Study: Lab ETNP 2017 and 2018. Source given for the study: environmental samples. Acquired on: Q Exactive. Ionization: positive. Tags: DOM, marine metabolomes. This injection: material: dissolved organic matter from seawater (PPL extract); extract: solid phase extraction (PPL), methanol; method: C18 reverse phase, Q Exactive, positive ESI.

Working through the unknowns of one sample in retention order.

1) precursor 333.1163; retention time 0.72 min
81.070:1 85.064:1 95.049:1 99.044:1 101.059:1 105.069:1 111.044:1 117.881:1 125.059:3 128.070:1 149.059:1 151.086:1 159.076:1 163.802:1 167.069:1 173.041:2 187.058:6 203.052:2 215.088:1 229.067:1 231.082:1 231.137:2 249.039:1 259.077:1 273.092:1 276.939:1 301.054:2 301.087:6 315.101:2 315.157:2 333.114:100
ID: Mass differences fit C6H10O4 to 187.058. By mass alone: 159.076 C6H11N2O3+, 151.086 C8H11N2O+, 111.044 C6H7O2+, 105.069 C8H9+, 101.059 C5H9O2+, 99.044 C5H7O2+, 81.070 C6H9+.

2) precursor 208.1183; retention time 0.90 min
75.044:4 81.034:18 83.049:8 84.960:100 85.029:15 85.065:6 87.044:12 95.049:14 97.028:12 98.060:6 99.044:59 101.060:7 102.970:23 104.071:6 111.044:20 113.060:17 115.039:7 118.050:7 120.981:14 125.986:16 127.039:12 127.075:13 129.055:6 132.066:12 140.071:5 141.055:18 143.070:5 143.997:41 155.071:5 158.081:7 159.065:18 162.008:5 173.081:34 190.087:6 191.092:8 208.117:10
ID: Ion C8H18NO5+, likely [M+NH4]+ of C8H14O5; structure open. (p = 0.72).
Peaks: 208.117 precursor | 191.092 C8H15O5+ | 173.081 C8H13O4+ | 159.065 C7H11O4+ | 158.081 C7H12NO3+ | 155.071 C8H11O3+ | 143.070 C7H11O3+ | 141.055 C7H9O3+ | 129.055 C6H9O3+ | 127.075 C7H11O2+ | 127.039 C6H7O3+ | 115.039 C5H7O3+ | 113.060 C6H9O2+ | 111.044 C6H7O2+ | 101.060 C5H9O2+ | 99.044 C5H7O2+ | 97.028 C5H5O2+ | 95.049 C6H7O+ | 87.044 C4H7O2+ | 85.065 C5H9O+ | 85.029 C4H5O2+ | 83.049 C5H7O+ | 81.034 C5H5O+ | 75.044 C3H7O2+

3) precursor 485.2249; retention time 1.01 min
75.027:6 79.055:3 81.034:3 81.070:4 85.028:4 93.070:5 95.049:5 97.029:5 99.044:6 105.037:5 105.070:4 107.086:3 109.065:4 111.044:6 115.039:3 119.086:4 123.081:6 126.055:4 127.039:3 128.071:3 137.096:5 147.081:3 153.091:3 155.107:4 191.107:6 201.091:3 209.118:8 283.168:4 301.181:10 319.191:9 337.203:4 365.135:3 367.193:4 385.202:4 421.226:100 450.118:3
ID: By mass alone: 123.081 C8H11O+, 111.044 C6H7O2+, 99.044 C5H7O2+. Formula candidates: C22H37N4O4S2+ 0.15.

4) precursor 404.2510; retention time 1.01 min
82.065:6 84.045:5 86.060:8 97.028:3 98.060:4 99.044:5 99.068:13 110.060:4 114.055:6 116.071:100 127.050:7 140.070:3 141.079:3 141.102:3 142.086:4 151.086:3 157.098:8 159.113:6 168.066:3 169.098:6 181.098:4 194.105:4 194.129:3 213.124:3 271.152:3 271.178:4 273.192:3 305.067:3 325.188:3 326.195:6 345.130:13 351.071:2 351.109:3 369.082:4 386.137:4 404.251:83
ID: By mass alone: 159.113 C7H15N2O2+, 157.098 C7H13N2O2+, 127.050 C5H7N2O2+, 116.071 C5H10NO2+, 114.055 C5H8NO2+, 86.060 C4H8NO+, 82.065 C5H8N+. Formula candidates: C17H34N5O6+ 0.10.

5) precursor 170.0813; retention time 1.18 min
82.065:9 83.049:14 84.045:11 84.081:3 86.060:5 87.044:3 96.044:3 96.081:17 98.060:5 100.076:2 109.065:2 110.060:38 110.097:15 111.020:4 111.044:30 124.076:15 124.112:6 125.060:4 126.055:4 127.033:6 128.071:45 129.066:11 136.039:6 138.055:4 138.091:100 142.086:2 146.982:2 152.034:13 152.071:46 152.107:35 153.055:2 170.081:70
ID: The ion is C8H12NO3+. (p = 1.00).
Peaks: 170.081 precursor | 152.071 C8H10NO2+ | 136.039 C7H6NO2+ | 128.071 C6H10NO2+ | 124.076 C7H10NO+ | 111.044 C6H7O2+ | 110.060 C6H8NO+ | 98.060 C5H8NO+ | 96.081 C6H10N+ | 86.060 C4H8NO+ | 84.045 C4H6NO+ | 83.049 C5H7O+ | 82.065 C5H8N+

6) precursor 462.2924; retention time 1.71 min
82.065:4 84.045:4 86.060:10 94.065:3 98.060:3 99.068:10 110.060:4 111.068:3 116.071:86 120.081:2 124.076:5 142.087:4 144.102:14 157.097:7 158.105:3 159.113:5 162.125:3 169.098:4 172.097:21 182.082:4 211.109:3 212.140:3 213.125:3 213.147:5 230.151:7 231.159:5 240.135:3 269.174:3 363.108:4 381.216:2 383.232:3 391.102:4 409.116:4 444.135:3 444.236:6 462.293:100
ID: By mass alone: 172.097 C8H14NO3+, 159.113 C7H15N2O2+, 157.097 C7H13N2O2+, 144.102 C7H14NO2+, 124.076 C7H10NO+, 116.071 C5H10NO2+, 86.060 C4H8NO+. Formula candidates: C20H40N5O7+ 0.13.

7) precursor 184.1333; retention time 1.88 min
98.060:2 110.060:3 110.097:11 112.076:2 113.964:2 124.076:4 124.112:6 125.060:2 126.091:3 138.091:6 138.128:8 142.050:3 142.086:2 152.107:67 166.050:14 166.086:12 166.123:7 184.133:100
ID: Ion C10H18NO2+, likely [M+H]+ of C10H17NO2; structure open. (p = 0.86).
Peaks: 184.133 precursor | 166.123 C10H16NO+ | 152.107 C9H14NO+ | 138.128 C9H16N+ | 138.091 C8H12NO+ | 124.112 C8H14N+ | 124.076 C7H10NO+ | 110.097 C7H12N+ | 110.060 C6H8NO+

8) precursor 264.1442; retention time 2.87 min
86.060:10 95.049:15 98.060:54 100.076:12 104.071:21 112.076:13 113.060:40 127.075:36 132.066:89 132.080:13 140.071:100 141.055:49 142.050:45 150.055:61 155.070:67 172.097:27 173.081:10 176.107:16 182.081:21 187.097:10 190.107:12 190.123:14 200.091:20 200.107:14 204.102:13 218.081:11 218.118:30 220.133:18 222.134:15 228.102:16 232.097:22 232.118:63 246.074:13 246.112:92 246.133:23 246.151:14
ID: Ion C11H22NO6+, likely [M+H]+ of C11H21NO6; structure open. (p = 0.85).
Peaks: 246.133 C11H20NO5+ | 232.118 C10H18NO5+ | 222.134 C9H20NO5+ | 200.091 C9H14NO4+ | 190.107 C8H16NO4+ | 187.097 C9H15O4+ | 182.081 C9H12NO3+ | 173.081 C8H13O4+ | 172.097 C8H14NO3+ | 155.070 C8H11O3+ | 150.055 C8H8NO2+ | 142.050 C6H8NO3+ | 141.055 C7H9O3+ | 140.071 C7H10NO2+ | 132.080 C9H10N+ | 132.066 C5H10NO3+ | 127.075 C7H11O2+ | 113.060 C6H9O2+ | 112.076 C6H10NO+ | 104.071 C4H10NO2+ | 100.076 C5H10NO+ | 98.060 C5H8NO+ | 95.049 C6H7O+ | 86.060 C4H8NO+

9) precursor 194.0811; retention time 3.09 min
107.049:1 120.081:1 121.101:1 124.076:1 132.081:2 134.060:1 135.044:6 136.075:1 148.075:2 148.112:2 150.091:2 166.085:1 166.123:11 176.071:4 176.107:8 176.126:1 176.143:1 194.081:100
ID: The ion is C10H12NO3+.

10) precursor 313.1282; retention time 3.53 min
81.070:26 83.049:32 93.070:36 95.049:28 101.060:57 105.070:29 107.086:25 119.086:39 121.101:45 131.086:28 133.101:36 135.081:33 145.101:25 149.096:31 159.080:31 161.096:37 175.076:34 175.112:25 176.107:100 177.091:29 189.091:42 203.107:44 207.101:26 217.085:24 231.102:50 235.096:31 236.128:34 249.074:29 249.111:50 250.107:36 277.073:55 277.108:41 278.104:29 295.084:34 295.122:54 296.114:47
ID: Tentative composition C15H21O7+. (p = 0.81).
Peaks: 277.108 C15H17O5+ | 231.102 C14H15O3+ | 217.085 C13H13O3+ | 207.101 C12H15O3+ | 203.107 C13H15O2+ | 189.091 C12H13O2+ | 177.091 C11H13O2+ | 175.112 C12H15O+ | 175.076 C11H11O2+ | 161.096 C11H13O+ | 159.080 C11H11O+ | 149.096 C10H13O+ | 135.081 C9H11O+ | 131.086 C10H11+ | 119.086 C9H11+ | 107.086 C8H11+ | 105.070 C8H9+ | 101.060 C5H9O2+ | 95.049 C6H7O+ | 93.070 C7H9+ | 83.049 C5H7O+ | 81.070 C6H9+

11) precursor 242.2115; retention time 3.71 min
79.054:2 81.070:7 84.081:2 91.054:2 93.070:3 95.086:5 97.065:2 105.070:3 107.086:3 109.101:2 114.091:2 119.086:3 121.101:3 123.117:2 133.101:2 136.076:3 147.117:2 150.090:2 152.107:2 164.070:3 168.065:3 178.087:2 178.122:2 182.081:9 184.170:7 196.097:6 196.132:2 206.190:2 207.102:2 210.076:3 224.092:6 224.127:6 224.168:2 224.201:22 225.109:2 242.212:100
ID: Ion C14H28NO2+, likely [M+H]+ of C14H27NO2; structure open. (p = 0.84).
Peaks: 242.212 precursor | 224.201 C14H26NO+ | 206.190 C14H24N+ | 184.170 C11H22NO+ | 147.117 C11H15+ | 123.117 C9H15+ | 119.086 C9H11+ | 114.091 C6H12NO+ | 109.101 C8H13+ | 107.086 C8H11+ | 105.070 C8H9+ | 97.065 C6H9O+ | 95.086 C7H11+ | 93.070 C7H9+ | 91.054 C7H7+ | 84.081 C5H10N+ | 81.070 C6H9+ | 79.054 C6H7+

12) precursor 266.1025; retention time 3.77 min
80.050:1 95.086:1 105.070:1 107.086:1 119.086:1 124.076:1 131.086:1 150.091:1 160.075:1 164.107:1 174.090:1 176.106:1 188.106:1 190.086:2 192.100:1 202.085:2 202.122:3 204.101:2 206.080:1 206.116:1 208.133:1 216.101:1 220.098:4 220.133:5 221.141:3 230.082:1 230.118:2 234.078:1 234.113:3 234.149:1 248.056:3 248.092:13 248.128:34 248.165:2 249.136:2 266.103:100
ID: Tentative composition C13H16NO5+. The call may need more than this one scan.

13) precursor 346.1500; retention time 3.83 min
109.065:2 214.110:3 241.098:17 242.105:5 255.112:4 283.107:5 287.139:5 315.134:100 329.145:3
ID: The ion is C15H24NO8+. This scan alone may not settle the call.

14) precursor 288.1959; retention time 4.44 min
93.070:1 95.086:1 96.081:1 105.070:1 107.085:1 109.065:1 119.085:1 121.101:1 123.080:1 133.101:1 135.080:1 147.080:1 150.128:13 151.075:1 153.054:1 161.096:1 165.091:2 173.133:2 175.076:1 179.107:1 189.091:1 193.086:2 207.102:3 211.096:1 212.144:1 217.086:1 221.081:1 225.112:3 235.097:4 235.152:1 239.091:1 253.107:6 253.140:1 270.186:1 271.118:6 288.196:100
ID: The ion is C18H26NO2+.

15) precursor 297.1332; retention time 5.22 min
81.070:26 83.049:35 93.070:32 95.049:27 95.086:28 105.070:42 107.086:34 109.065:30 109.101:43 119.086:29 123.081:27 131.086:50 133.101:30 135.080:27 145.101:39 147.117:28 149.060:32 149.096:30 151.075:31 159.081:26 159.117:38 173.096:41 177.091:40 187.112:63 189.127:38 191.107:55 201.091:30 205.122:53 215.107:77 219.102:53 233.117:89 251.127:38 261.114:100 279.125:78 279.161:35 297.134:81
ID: The ion is C15H21O6+. (p = 1.00).
Peaks: 297.134 precursor | 251.127 C14H19O4+ | 233.117 C14H17O3+ | 219.102 C13H15O3+ | 215.107 C14H15O2+ | 205.122 C13H17O2+ | 201.091 C13H13O2+ | 191.107 C12H15O2+ | 189.127 C13H17O+ | 187.112 C13H15O+ | 177.091 C11H13O2+ | 173.096 C12H13O+ | 159.117 C12H15+ | 159.081 C11H11O+ | 151.075 C9H11O2+ | 149.096 C10H13O+ | 149.060 C9H9O2+ | 147.117 C11H15+ | 135.080 C9H11O+ | 131.086 C10H11+ | 123.081 C8H11O+ | 119.086 C9H11+ | 109.101 C8H13+ | 109.065 C7H9O+ | 107.086 C8H11+ | 105.070 C8H9+ | 95.086 C7H11+ | 95.049 C6H7O+ | 93.070 C7H9+ | 83.049 C5H7O+ | 81.070 C6H9+
